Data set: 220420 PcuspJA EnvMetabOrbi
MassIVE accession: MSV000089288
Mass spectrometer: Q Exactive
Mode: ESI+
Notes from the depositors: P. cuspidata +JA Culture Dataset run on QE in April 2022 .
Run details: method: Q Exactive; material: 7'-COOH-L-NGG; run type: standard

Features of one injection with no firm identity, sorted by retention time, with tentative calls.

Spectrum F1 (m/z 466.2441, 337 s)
93.0700,"100"[C7H9+]  109.1013,"39"[C8H13+]  121.1011,"21"  135.0806,"21"[C9H11O+]  137.0961,"17"  149.0964,"19"[C10H13O+]  163.0756,"85"[C10H11O2+]  205.1218,"24"[C13H17O2+]  233.1171,"33"[C14H17O3+]  319.1910,"55"[C19H27O4+ (C5H9NO4 lost)].
ID: Ion formula probably C24H36NO8+. Confidence 0.81.

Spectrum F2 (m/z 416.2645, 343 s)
97.0649,"47"[C6H9O+]  109.0650,"100"[C7H9O+]  121.1012,"38"  125.0964,"35"[C8H13O+]  137.0962,"54"  155.1071,"44"[C9H15O2+]  207.1382,"60"[C13H19O2+]  239.1284,"66"[C13H19O4+ (C8H19NO3 lost)]  309.2063,"78"[C18H29O4+ (C3H9NO3 lost)]  371.2071,"51"[C19H31O7+ (C2H7N lost)].
ID: Ion formula probably C21H38NO7+. Confidence 0.80.

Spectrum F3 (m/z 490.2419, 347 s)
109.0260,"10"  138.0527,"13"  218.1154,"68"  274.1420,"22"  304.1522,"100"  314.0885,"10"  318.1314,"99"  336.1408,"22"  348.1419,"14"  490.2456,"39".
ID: Unassigned.

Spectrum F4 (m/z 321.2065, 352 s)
81.0703,"38"[C6H9+]  93.0700,"93"[C7H9+]  95.0855,"36"[C7H11+]  105.0701,"49"[C8H9+]  107.0859,"41"[C8H11+]  121.1011,"64"  131.0856,"35"[C10H11+ (C9H18O4 lost)]  149.0972,"36"[C10H13O+ (C9H16O3 lost)]  207.0993,"100"  321.2054,"37"[C19H29O4+ (precursor)].
ID: Ion formula C19H29O4+; adduct and structure open. Confidence 0.99.

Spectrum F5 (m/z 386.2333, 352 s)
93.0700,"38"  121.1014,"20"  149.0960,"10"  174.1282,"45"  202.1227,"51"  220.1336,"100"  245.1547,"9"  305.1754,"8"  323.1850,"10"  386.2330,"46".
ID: Tentative formulas, best first: C23H32NO4+ (score 0.71, explains 88%). Assuming C23H32NO4+: peaks explained: 305.1754 C18H25O4+, 245.1547 C16H21O2+, 220.1336 C13H18NO2+, 202.1227 C13H16NO+, 174.1282 C12H16N+, 149.0960 C10H13O+, 93.0700 C7H9+.

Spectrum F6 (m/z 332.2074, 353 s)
93.0698,"39"[C7H9+]  109.1012,"100"[C8H13+]  121.1013,"63"  137.0962,"61"  149.0965,"67"[C10H13O+ (C6H17NO5 lost)]  155.1067,"60"[C9H15O2+ (C7H15NO4 lost)]  167.1071,"68"[C10H15O2+ (C6H15NO4 lost)]  230.0848,"38"  251.1282,"43"[C14H19O4+ (C2H11NO2 lost)]  288.1209,"48".
ID: Ion formula probably C16H30NO6+. Another ion of the same compound would help confirm this. Confidence 0.57.

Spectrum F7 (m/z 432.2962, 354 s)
93.0700,"41"[C7H9+]  109.1015,"25"[C8H13+]  121.1014,"65"  149.0964,"100"[C10H13O+]  155.1069,"25"[C9H15O2+]  167.1069,"75"[C10H15O2+]  315.1960,"30"[C20H27O3+ (C2H15NO4 lost)]  321.2071,"20"[C19H29O4+ (C3H13NO3 lost)]  333.2065,"49"[C20H29O4+ (C2H13NO3 lost)]  351.2175,"37"[C20H31O5+ (C2H11NO2 lost)].
ID: Ion formula probably C22H42NO7+. Confidence 0.57.

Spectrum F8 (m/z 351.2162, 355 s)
93.0701,"31"[C7H9+]  95.0857,"6"[C7H11+]  97.0650,"6"[C6H9O+]  109.1013,"6"[C8H13+]  121.1014,"41"  131.0863,"8"[C10H11+]  139.1116,"6"[C9H15O+]  149.0963,"29"[C10H13O+]  167.1069,"11"[C10H15O2+ (C10H16O3 lost)]  351.2150,"100"[C20H31O5+ (precursor)].
ID: Ion formula probably C20H31O5+. Confidence 0.85.

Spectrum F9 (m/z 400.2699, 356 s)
93.0700,"18"[C7H9+]  109.1014,"8"[C8H13+]  163.0756,"29"[C10H11O2+]  183.1016,"6"[C10H15O3+]  205.1226,"16"[C13H17O2+ (C8H21NO4 lost)]  233.1176,"30"  251.1282,"10"  307.1907,"9"[C18H27O4+ (C3H11NO2 lost)]  319.1907,"16"[C19H27O4+ (C2H11NO2 lost)]  337.2013,"100"[C19H29O5+ (C2H9NO lost)].
ID: Ion formula probably C21H38NO6+. Confidence 0.52.

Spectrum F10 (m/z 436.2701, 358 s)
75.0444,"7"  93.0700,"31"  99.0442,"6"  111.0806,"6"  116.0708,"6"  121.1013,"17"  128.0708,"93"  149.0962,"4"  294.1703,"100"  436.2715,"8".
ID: Tentative formulas, best first: C24H38NO6+ (score 0.85, explains 98%). Assuming C24H38NO6+: fragment formulas: 294.1703 C16H24NO4+, 149.0962 C10H13O+, 111.0806 C7H11O+, 99.0442 C5H7O2+, 93.0700 C7H9+, 75.0444 C3H7O2+.

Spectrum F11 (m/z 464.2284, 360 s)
93.0700,"8"[C7H9+]  115.0389,"7"[C5H7O3+]  133.0651,"15"[C9H9O+]  142.0498,"7"  149.0964,"7"[C10H13O+]  203.1067,"57"[C13H15O2+]  271.1695,"100"[C18H23O2+ (C6H11NO6 lost)]  299.1647,"9"[C19H23O3+ (C5H11NO5 lost)]  317.1749,"48"[C19H25O4+ (C5H9NO4 lost)]  464.2263,"7"[C24H34NO8+ (precursor)].
ID: [M+NH4]+ of C24H30O8; a weak lead is Estrone-3-(beta-D-glucuronide), CC12CCC3c4ccc(OC5OC(C(=O)O)C(O)C(O)C5O)cc4CCC3C1CCC2=O or something close to it. Confidence 0.56.
Chance of each structure for C24H30O8 [M+NH4]+: Estrone-3-(beta-D-glucuronide), CC12CCC3c4ccc(OC5OC(C(=O)O)C(O)C(O)C5O)cc4CCC3C1CCC2=O, p=56% | not listed, p=44%

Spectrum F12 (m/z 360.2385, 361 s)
93.0698,"9"[C7H9+]  109.0648,"8"[C7H9O+]  137.0960,"14"  155.1070,"10"[C9H15O2+]  179.1071,"14"[C11H15O2+ (C7H19NO4 lost)]  229.1594,"9"[C16H21O+ (C2H13NO5 lost)]  247.1695,"9"[C16H23O2+ (C2H11NO4 lost)]  289.1790,"9"  307.1908,"100"[C18H27O4+ (2 H2O + NH3 lost)]  325.2018,"10"[C18H29O5+ (H2O + NH3 lost)].
ID: Ion formula probably C18H34NO6+. Confidence 0.74.

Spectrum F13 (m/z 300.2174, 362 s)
81.0701,"19"[C6H9+]  99.0442,"100"[C5H7O2+]  117.0700,"13"[C9H9+ (C7H21NO4 lost)]  119.0857,"88"[C9H11+ (C7H19NO4 lost)]  127.0755,"54"[C7H11O2+ (C9H19NO2 lost)]  139.0756,"18"[C8H11O2+ (C8H19NO2 lost)]  159.1171,"79"[C12H15+ (C4H15NO4 lost)]  177.1276,"80"  195.1381,"96"[C12H19O2+ (C4H11NO2 lost)]  255.1592,"30"[C14H23O4+ (C2H7N lost)].
ID: Ion formula probably C16H30NO4+. Confidence 0.79.

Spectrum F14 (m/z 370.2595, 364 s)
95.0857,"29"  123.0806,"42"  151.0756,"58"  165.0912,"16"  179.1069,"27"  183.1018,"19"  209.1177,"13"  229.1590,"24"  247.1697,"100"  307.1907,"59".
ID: Fragments with one fitting formula: 165.0912 C10H13O2+, 151.0756 C9H11O2+, 123.0806 C8H11O+, 95.0857 C7H11+. Tentative formulas, best first: C20H36NO5+ (score 0.45, explains 80%).

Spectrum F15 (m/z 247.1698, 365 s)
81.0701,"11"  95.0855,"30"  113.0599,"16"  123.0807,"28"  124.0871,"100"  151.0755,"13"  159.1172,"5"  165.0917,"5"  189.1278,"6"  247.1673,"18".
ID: Ion formula probably C16H23O2+.

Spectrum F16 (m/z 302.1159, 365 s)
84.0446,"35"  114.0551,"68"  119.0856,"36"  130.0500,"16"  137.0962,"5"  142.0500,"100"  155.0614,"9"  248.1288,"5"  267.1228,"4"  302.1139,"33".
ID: Fragments with one fitting formula: 142.0500 C6H8NO3+, 130.0500 C5H8NO3+, 119.0856 C9H11+, 114.0551 C5H8NO2+, 84.0446 C4H6NO+.

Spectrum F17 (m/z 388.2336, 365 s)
111.0806,"15"[C7H11O+]  121.1014,"9"  125.0964,"6"[C8H13O+]  127.0755,"28"[C7H11O2+]  137.0961,"7"  139.1118,"7"[C9H15O+]  155.1067,"15"[C9H15O2+]  173.0811,"100"[C8H13O4+]  307.1904,"14"[C18H27O4+ (CH7NO3 lost)]  325.2020,"6"[C18H29O5+ (CH5NO2 lost)].
ID: Ion formula probably C19H34NO7+. Confidence 0.54.

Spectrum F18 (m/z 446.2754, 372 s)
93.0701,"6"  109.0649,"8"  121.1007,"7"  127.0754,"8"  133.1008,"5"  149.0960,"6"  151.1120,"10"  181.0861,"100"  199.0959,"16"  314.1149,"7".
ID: Fragments with one fitting formula: 151.1120 C10H15O+, 149.0960 C10H13O+, 127.0754 C7H11O2+, 109.0649 C7H9O+, 93.0701 C7H9+.

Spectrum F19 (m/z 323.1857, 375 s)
81.0701,"25"[C6H9+]  85.0649,"25"[C5H9O+]  93.0702,"24"[C7H9+]  135.0805,"21"[C9H11O+ (C9H16O4 lost)]  177.0906,"24"[C11H13O2+ (C7H14O3 lost)]  219.1012,"21"[C13H15O3+ (C5H12O2 lost)]  224.1049,"24"[C12H16O4+•]  287.1651,"28"[C18H23O3+ (2 H2O lost)]  305.1741,"55"  323.1850,"100"[C18H27O5+ (precursor)].
ID: Ion formula C18H27O5+; adduct and structure open. Confidence 0.97.

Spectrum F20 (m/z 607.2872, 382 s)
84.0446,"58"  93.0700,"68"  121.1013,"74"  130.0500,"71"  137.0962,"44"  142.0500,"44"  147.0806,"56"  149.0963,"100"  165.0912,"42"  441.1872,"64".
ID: Tentative formulas, best first: C30H43N2O11+ (score 0.70, explains 96%). Top candidate: [M+H]+ of C30H42N2O11. Assuming C30H43N2O11+: peaks explained: 441.1872 C20H29N2O9+, 165.0912 C10H13O2+, 149.0963 C10H13O+, 147.0806 C10H11O+, 142.0500 C6H8NO3+, 130.0500 C5H8NO3+, 93.0700 C7H9+, 84.0446 C4H6NO+.

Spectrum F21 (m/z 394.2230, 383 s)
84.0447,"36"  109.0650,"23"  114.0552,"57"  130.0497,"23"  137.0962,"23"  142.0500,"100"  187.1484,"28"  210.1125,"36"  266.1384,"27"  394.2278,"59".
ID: Tentative formulas, best first: C21H32NO6+ (score 0.84, explains 95%). Assuming C21H32NO6+: fragments: 266.1384 C14H20NO4+, 210.1125 C11H16NO3+, 187.1484 C14H19+, 109.0650 C7H9O+.

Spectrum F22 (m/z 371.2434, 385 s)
93.0700,"35"[C7H9+]  95.0856,"41"[C7H11+]  115.0755,"19"[C6H11O2+]  123.0806,"56"[C8H11O+]  141.0912,"59"[C8H13O2+]  147.0806,"34"[C10H11O+]  153.0910,"16"[C9H13O2+]  165.0911,"45"[C10H13O2+]  173.1174,"60"[C9H17O3+ (C11H18O3 lost)]  183.1018,"100"[C10H15O3+ (C10H20O3 lost)].
ID: Ion formula probably C20H35O6+. Confidence 0.84.

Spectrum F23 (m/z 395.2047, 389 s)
125.0962,"3"[C8H13O+]  137.0966,"5"  155.1070,"6"[C9H15O2+]  195.0993,"5"[C9H16NaO3+]  239.0891,"6"[C10H16NaO5+ (C9H16O2 lost)]  241.1049,"46"[C10H18NaO5+ (C9H14O2 lost)]  333.2033,"11"[C18H30NaO4+ (CH2O3 lost)]  349.1995,"11"[C18H30NaO5+ (CH2O2 lost)]  377.2321,"3"  395.2043,"100"[C19H32NaO7+ (precursor)].
ID: Ion formula probably C19H32NaO7+. Another ion of the same compound would help confirm this. Confidence 0.85.

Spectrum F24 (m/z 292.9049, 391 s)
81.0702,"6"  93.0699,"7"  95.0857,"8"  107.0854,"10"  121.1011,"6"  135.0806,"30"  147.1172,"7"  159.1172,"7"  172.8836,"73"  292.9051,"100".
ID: Fragments with one fitting formula: 81.0702 C6H9+.

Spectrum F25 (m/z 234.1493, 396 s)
86.0603,"26"[C4H8NO+ (C10H12O lost)]  98.0602,"100"[C5H8NO+ (C9H12O lost)]  121.0650,"8"[C8H9O+ (C6H11NO lost)]  121.1015,"9"  149.0964,"29"[C10H13O+ (C4H7NO lost)]  155.0701,"7"  173.0809,"11"  188.0923,"8"  217.1072,"22"  234.1492,"48"[C14H20NO2+ (precursor)].
ID: Ion formula probably C14H20NO2+. Confidence 0.80.

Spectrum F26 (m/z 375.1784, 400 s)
109.1010,"2"[C8H13+]  120.0889,"2"  125.0963,"6"[C8H13O+]  126.0996,"4"  137.0961,"7"  138.0997,"7"  155.1068,"18"[C9H15O2+]  156.1103,"14"  276.1335,"34"[C14H21NaO4+•]  375.1781,"100"[C19H28NaO6+ (precursor)].
ID: Likely formula C19H28O6 ([M+Na]+, ion C19H28NaO6+). Another ion of the same compound would help confirm this. Confidence 0.77.

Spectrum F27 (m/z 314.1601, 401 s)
93.0700,"78"[C7H9+]  95.0856,"23"[C7H11+]  121.1013,"50"  123.0806,"44"[C8H11O+ (C7H13NO5 lost)]  130.0500,"37"[C5H8NO3+ (C10H16O3 lost)]  148.0606,"100"[C5H10NO4+ (piece *NC(CCC(=O)O)C(=O)O)]  183.1018,"62"[C10H15O3+ (C5H9NO3 lost)]  199.0967,"27"[C10H15O4+ (C5H9NO2 lost)]  237.1488,"36"[C14H21O3+ (CH3NO3 lost)]  297.1700,"59".
ID: Likely CC(=CCNC(CCC(=O)O)C(=O)O)CCC=C(C)C(=O)O (C15H23NO6, [M+H]+). Class: Carboxylic acids and derivatives. Confidence 0.75.
Chance of each structure for C15H23NO6 [M+H]+: CC(=CCNC(CCC(=O)O)C(=O)O)CCC=C(C)C(=O)O, p=75% | not listed, p=25%

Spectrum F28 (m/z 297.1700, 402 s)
81.0702,"48"[C6H9+]  93.0700,"82"[C7H9+]  95.0857,"63"[C7H11+]  97.0649,"47"[C6H9O+]  123.0805,"94"[C8H11O+ (C8H14O4 lost)]  141.0547,"63"[C7H9O3+ (C9H16O2 lost)]  150.0996,"45"  165.0911,"66"[C10H13O2+ (C6H12O3 lost)]  183.1016,"100"[C10H15O3+ (C6H10O2 lost)]  297.1700,"45"[C16H25O5+ (precursor)].
ID: Ion formula probably C16H25O5+. Confidence 0.78.

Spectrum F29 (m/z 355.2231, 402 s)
93.0700,"30"[C7H9+]  121.1013,"49"  130.0500,"40"[C5H8NO3+]  137.0962,"21"  142.0500,"30"[C6H8NO3+]  149.0963,"100"[C10H13O+]  222.1127,"22"[C12H16NO3+ (C6H15NO2 lost)]  250.1440,"45"[C14H20NO3+ (C4H11NO2 lost)]  278.1390,"68"[C15H20NO4+ (C3H11NO lost)]  310.1653,"41"[C16H24NO5+ (C2H7N lost)].
ID: Ion formula probably C18H31N2O5+. Confidence 0.57.

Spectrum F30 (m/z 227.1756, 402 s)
81.0704,"5"[C6H9+ (C6H14N2O2 lost)]  83.0859,"4"[C6H11+ (C6H12N2O2 lost)]  90.9768,"32"  100.1122,"100"[C6H14N+ (C6H9NO2 lost)]  123.0805,"4"  133.1016,"5"[C10H13+ (C2H10N2O2 lost)]  137.0962,"4"  173.1331,"5"  209.1658,"38"[C12H21N2O+ (H2O lost)]  227.1757,"48"[C12H23N2O2+ (precursor)].
ID: Likely formula C12H22N2O2 ([M+H]+, ion C12H23N2O2+). Confidence 0.82.
Chance of each structure for C12H22N2O2 [M+H]+: 1,8-diazacyclotetradecane-2,7-dione, O=C1CCCCC(=O)NCCCCCCN1, p=63% | not listed, p=37%

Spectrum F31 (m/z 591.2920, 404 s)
84.0446,"95"[C4H6NO+]  93.0700,"61"[C7H9+]  121.1013,"63"  130.0502,"23"[C5H8NO3+]  149.0963,"100"[C10H13O+]  225.0870,"18"[C10H13N2O4+]  232.1333,"36"[C14H18NO2+]  241.0822,"54"[C10H13N2O5+]  361.1765,"23"[C19H25N2O5+]  389.1706,"46"[C20H25N2O6+].
ID: Ion formula probably C30H43N2O10+. Confidence 0.82.

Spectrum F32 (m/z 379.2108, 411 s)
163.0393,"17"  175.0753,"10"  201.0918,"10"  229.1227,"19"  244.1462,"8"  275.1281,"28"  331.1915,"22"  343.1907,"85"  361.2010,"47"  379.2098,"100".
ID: Losses from the precursor: H2O to 361.2010, 2 H2O to 343.1907. Tentative formulas, best first: C21H31O6+ (score 0.87, explains 87%); C20H28N4NaO2+ (score 0.09, explains 87%). Assuming C21H31O6+: fragment formulas: 361.2010 C21H29O5+, 343.1907 C21H27O4+, 331.1915 C20H27O4+, 275.1281 C16H19O4+, 229.1227 C15H17O2+, 201.0918 C13H13O2+, 175.0753 C11H11O2+, 163.0393 C9H7O3+.

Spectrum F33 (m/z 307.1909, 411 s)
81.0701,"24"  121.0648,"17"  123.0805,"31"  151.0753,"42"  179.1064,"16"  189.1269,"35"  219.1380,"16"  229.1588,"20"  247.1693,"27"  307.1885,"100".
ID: Losses from the precursor: C2H4O2 to 247.1693. Fragments with one fitting formula: 123.0805 C8H11O+, 121.0648 C8H9O+, 81.0701 C6H9+.

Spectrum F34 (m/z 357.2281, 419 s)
90.9768,"16"  93.0700,"63"[C7H9+]  95.0856,"23"[C7H11+]  109.1014,"50"[C8H13+]  111.0807,"18"[C7H11O+]  121.1013,"53"  137.0963,"100"  149.0963,"74"[C10H13O+]  155.1069,"90"[C9H15O2+]  167.1069,"28"[C10H15O2+ (C9H18O4 lost)].
ID: Ion formula probably C19H33O6+. Confidence 0.57.
